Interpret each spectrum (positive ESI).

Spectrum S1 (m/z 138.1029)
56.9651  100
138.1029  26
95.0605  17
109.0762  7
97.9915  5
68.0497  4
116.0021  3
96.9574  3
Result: Best ion formula, uncertain: C7H12N3+. Much of the strong signal is not assigned to this ion. Observed at 1079 s. Collision energy 53.

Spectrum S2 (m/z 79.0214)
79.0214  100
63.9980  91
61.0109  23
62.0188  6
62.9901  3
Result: Dimethyl sulfoxide, C[S+](C)[O-]; C2H6OS, [M+H]+. No standard was run. Observed at 1104 s. Collision energy 53.
Peaks: 79.0214 C2H7OS+ precursor; 61.0109 C2H5S+
Possible structures for C2H6OS [M+H]+ (probability): 0.90 Dimethyl sulfoxide, C[S+](C)[O-]; 0.10 something else

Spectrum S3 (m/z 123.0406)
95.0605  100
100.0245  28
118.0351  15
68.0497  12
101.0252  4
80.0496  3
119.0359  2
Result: No formula scored well. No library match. Observed at 1108 s. Collision energy 53.

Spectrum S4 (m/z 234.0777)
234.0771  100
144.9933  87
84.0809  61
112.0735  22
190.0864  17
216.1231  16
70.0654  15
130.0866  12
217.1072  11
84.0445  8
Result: Best ion formula, uncertain: C7H17NNaO4S+. This spectrum alone may not be enough to confirm it. Observed at 1109 s. Collision energy 53.
Peaks: 234.0771 C7H17NNaO4S+ precursor; 144.9933 C3H6NaO3S+; 130.0866 C6H12NO2+; 112.0735 C4H11NNaO+; 84.0809 C5H10N+; 84.0445 C4H6NO+; 70.0654 C4H8N+
Possible structures for C7H17NO4S [M+Na]+ (probability): 0.32 C[N+](C)(CCO)CCCS(=O)(=O)[O-]; 0.68 something else

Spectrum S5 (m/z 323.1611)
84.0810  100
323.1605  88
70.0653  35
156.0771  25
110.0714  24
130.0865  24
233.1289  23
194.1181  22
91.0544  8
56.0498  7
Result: Best ion formula, uncertain: C16H23N2O5+. This spectrum alone may not be enough to confirm it. The spectrum may be mixed. Observed at 1117 s. Collision energy 53.
Peaks: 323.1605 C16H23N2O5+ precursor; 233.1289 C13H17N2O2+; 194.1181 C11H16NO2+; 130.0865 C6H12NO2+; 91.0544 C7H7+; 84.0810 C5H10N+; 70.0653 C4H8N+; 56.0498 C3H6N+

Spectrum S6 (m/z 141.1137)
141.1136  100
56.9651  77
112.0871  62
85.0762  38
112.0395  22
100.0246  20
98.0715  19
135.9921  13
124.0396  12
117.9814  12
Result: Ion C6H13N4+, likely [M+H]+ of C6H12N4; structure open. The spectrum may be mixed. Observed at 1119 s. Collision energy 53.

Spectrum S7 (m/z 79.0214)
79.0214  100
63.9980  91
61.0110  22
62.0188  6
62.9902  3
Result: Likely Dimethyl sulfoxide, C[S+](C)[O-] or a close isomer (C2H6OS, [M+H]+). Observed at 1148 s. Collision energy 53.
Peaks: 79.0214 C2H7OS+ precursor; 61.0110 C2H5S+
Possible structures for C2H6OS [M+H]+ (probability): 0.39 Dimethyl sulfoxide, C[S+](C)[O-]; 0.61 something else

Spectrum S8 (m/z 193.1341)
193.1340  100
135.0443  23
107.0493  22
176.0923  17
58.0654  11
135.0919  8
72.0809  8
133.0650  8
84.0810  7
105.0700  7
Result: Best ion formula, uncertain: C11H17N2O+. Observed at 1149 s. Collision energy 53.
Peaks: 193.1340 C11H17N2O+ precursor; 135.0919 C8H11N2+; 133.0650 C9H9O+; 107.0493 C7H7O+; 105.0700 C8H9+; 84.0810 C5H10N+; 72.0809 C4H10N+; 58.0654 C3H8N+

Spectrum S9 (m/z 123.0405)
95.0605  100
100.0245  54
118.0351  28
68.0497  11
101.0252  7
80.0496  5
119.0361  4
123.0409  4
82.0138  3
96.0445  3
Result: No formula scored well. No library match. Observed at 1152 s. Collision energy 53.

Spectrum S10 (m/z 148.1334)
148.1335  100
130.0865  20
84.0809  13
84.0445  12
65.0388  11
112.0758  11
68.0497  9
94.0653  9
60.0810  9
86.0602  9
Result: Best ion formula, uncertain: C7H18NO2+. The spectrum may be mixed. Observed at 1159 s. Collision energy 53.

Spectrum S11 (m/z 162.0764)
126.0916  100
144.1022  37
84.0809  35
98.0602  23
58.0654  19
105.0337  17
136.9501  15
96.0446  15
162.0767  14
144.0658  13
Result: Ion formula C6H12NO4+; adduct and structure open. Much of the strong signal is not assigned to this ion. Observed at 1163 s. Collision energy 53.

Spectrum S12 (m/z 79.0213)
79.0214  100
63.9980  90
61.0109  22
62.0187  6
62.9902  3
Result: Likely Dimethyl sulfoxide, C[S+](C)[O-] or a close isomer (C2H6OS, [M+H]+). Observed at 1170 s. Collision energy 53.
Peaks: 79.0214 C2H7OS+ precursor; 61.0109 C2H5S+
Possible structures for C2H6OS [M+H]+ (probability): 0.39 Dimethyl sulfoxide, C[S+](C)[O-]; 0.61 something else

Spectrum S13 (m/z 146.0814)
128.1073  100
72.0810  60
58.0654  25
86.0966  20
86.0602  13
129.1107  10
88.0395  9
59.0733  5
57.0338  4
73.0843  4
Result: Ion formula C6H12NO3+; adduct and structure open. The spectrum may be mixed. Observed at 1192 s. Collision energy 53.
Peaks: 88.0395 C3H6NO2+; 86.0602 C4H8NO+; 72.0810 C4H10N+; 58.0654 C3H8N+

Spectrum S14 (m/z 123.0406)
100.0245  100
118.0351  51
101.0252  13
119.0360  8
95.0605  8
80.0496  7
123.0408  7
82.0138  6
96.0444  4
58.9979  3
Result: Probably not a sample metabolite as such: magnesium adduct ion, MgC4H7N2O+. Observed at 1195 s. Collision energy 53.

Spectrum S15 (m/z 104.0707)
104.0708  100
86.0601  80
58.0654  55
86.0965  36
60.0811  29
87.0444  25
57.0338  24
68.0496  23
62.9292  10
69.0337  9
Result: Ion C4H10NO2+, likely [M+H]+ of C4H9NO2; structure open. Observed at 1195 s. Collision energy 53.
Peaks: 104.0708 C4H10NO2+ precursor; 87.0444 C4H7O2+; 86.0601 C4H8NO+; 69.0337 C4H5O+; 68.0496 C4H6N+; 60.0811 C3H10N+; 58.0654 C3H8N+; 57.0338 C3H5O+

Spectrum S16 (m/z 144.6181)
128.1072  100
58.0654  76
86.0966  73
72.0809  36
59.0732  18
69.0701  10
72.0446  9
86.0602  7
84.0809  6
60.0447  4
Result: No formula scored well. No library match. The spectrum may be mixed. Observed at 1202 s. Collision energy 53.

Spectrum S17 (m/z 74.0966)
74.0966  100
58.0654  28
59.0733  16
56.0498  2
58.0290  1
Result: Ion formula C4H12N+; adduct and structure open. Likely class: Organonitrogen compounds. Observed at 1202 s. Collision energy 53.
Peaks: 74.0966 C4H12N+ precursor; 58.0654 C3H8N+
Possible structures (probability): 0.30 Tetramethylammonium, C[N+](C)(C)C as [M]+; 0.09 N,N-Dimethylethylamine, CCN(C)C as [M+H]+; 0.61 something else

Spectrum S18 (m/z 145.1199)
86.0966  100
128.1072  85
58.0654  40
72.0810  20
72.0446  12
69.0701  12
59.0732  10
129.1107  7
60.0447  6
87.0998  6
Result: By mass alone: 86.0966 C5H12N+, 72.0810 C4H10N+, 72.0446 C3H6NO+, 69.0701 C5H9+. Commonly read as 86.0966 (leucine or isoleucine immonium), though other structures fit. No formula scored well. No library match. The spectrum may be mixed. Observed at 1210 s. Collision energy 53.

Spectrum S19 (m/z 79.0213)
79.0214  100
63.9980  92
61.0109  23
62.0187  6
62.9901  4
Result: Dimethyl sulfoxide, C[S+](C)[O-]; C2H6OS, [M+H]+. No standard was run. Observed at 1213 s. Collision energy 53.
Peaks: 79.0214 C2H7OS+ precursor; 62.9901 CH3OS+; 61.0109 C2H5S+
Possible structures for C2H6OS [M+H]+ (probability): 0.90 Dimethyl sulfoxide, C[S+](C)[O-]; 0.10 something else

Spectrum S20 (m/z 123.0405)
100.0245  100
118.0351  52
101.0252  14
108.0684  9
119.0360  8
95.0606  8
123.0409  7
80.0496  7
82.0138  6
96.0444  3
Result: Probably not a sample metabolite as such: magnesium adduct ion, MgC4H7N2O+. Observed at 1239 s. Collision energy 53.

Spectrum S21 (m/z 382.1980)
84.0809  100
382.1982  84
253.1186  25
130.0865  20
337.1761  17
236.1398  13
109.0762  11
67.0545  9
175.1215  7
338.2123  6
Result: Neutral losses: CH3NO to 337.1761, C6H10O4 to 236.1398. Formula candidates: C18H28N3O6+, score 0.79. If right, neutral C18H27N3O6, [M+H]+. If C18H28N3O6+: peaks explained: 337.1761 C17H25N2O5+, 253.1186 C12H17N2O4+, 236.1398 C12H18N3O2+, 130.0865 C6H12NO2+, 109.0762 C6H9N2+, 84.0809 C5H10N+, 67.0545 C5H7+. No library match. Observed at 1253 s. Collision energy 53.

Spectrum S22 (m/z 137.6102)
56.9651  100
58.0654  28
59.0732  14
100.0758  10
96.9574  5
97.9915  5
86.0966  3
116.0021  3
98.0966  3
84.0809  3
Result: No formula scored well. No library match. Observed at 1255 s. Collision energy 53.

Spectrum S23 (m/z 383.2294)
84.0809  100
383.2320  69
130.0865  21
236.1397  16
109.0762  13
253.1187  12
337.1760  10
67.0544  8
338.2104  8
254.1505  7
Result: Formula candidates: C18H31N4O5+, score 0.66. If right, neutral C18H30N4O5, [M+H]+. If C18H31N4O5+: fragments: 337.1760 C17H25N2O5+, 254.1505 C12H20N3O3+, 253.1187 C12H17N2O4+, 236.1397 C12H18N3O2+, 130.0865 C6H12NO2+, 109.0762 C6H9N2+, 84.0809 C5H10N+, 67.0544 C5H7+. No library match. Observed at 1256 s. Collision energy 53.

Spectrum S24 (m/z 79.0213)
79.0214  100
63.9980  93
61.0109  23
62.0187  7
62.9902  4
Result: Likely Dimethyl sulfoxide, C[S+](C)[O-] or a close isomer (C2H6OS, [M+H]+). Observed at 1258 s. Collision energy 53.
Peaks: 79.0214 C2H7OS+ precursor; 61.0109 C2H5S+
Possible structures for C2H6OS [M+H]+ (probability): 0.39 Dimethyl sulfoxide, C[S+](C)[O-]; 0.61 something else

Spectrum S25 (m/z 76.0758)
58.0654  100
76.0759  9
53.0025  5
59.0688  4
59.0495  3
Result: Ion C3H10NO+, likely [M+H]+ of C3H9NO; structure open. Likely class: Organonitrogen compounds. Observed at 1285 s. Collision energy 53.
Peaks: 76.0759 C3H10NO+ precursor; 58.0654 C3H8N+
Possible structures for C3H9NO [M+H]+ (probability): 0.39 1-Amino-2-propanol, CC(O)CN; 0.10 3-Amino-1-propanol, NCCCO; 0.05 Alaninol, CC(N)CO; 0.46 something else

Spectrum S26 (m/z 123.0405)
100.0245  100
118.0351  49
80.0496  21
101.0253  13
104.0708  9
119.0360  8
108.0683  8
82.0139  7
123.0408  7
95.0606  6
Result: Probably not a sample metabolite as such: magnesium adduct ion, MgC4H7N2O+. Observed at 1285 s. Collision energy 53.

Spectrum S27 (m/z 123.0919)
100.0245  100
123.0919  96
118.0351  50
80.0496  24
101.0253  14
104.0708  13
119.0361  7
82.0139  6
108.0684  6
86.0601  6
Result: Best ion formula, uncertain: C7H11N2+. This spectrum alone may not be enough to confirm it. Much of the strong signal is not assigned to this ion. The spectrum may be mixed. Observed at 1293 s. Collision energy 53.

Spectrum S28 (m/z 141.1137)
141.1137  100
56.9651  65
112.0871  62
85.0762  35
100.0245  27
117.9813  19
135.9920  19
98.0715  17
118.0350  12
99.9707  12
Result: Ion C6H13N4+, likely [M+H]+ of C6H12N4; structure open. Observed at 1293 s. Collision energy 53.

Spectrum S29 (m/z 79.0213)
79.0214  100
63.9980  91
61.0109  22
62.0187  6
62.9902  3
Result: Dimethyl sulfoxide, C[S+](C)[O-]; C2H6OS, [M+H]+. No standard was run. Observed at 1304 s. Collision energy 53.
Peaks: 79.0214 C2H7OS+ precursor; 61.0109 C2H5S+
Possible structures for C2H6OS [M+H]+ (probability): 0.90 Dimethyl sulfoxide, C[S+](C)[O-]; 0.10 something else

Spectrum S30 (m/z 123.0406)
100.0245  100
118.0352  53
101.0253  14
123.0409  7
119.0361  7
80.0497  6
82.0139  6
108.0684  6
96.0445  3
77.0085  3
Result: Probably not a sample metabolite as such: magnesium adduct ion, MgC4H7N2O+. Observed at 1330 s. Collision energy 53.

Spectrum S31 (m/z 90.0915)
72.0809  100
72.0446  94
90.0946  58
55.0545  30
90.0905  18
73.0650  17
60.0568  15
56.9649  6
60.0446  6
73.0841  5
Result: Neutral losses: NH3 to 73.0650, H2O to 72.0809, H2O + NH3 to 55.0545. By mass alone: 73.0650 C4H9O+, 72.0809 C4H10N+, 60.0446 C2H6NO+. No formula scored well. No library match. Observed at 1337 s. Collision energy 53.

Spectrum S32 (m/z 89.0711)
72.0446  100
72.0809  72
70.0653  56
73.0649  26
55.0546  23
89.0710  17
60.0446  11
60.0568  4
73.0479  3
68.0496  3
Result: Ion C3H9N2O+, likely [M+H]+ of C3H8N2O; structure open. Observed at 1345 s. Collision energy 53.

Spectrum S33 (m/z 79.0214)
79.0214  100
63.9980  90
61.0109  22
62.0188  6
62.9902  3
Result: Dimethyl sulfoxide, C[S+](C)[O-]; C2H6OS, [M+H]+. No standard was run. Observed at 1348 s. Collision energy 53.
Peaks: 79.0214 C2H7OS+ precursor; 61.0109 C2H5S+
Possible structures for C2H6OS [M+H]+ (probability): 0.90 Dimethyl sulfoxide, C[S+](C)[O-]; 0.10 something else

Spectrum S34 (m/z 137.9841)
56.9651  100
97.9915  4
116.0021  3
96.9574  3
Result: Likely inorganic or metal-containing ion. Observed at 1348 s. Collision energy 53.

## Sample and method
Species named by the depositors: Mus musculus
MS platform: Thermo Q Exactive Orbitrap
Run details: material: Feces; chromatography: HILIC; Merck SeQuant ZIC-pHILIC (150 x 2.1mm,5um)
Project: Human to mouse microbiota transfer model demonstrates disease-modifying effects of the short-chain fatty acid biotherapy modified microbiota
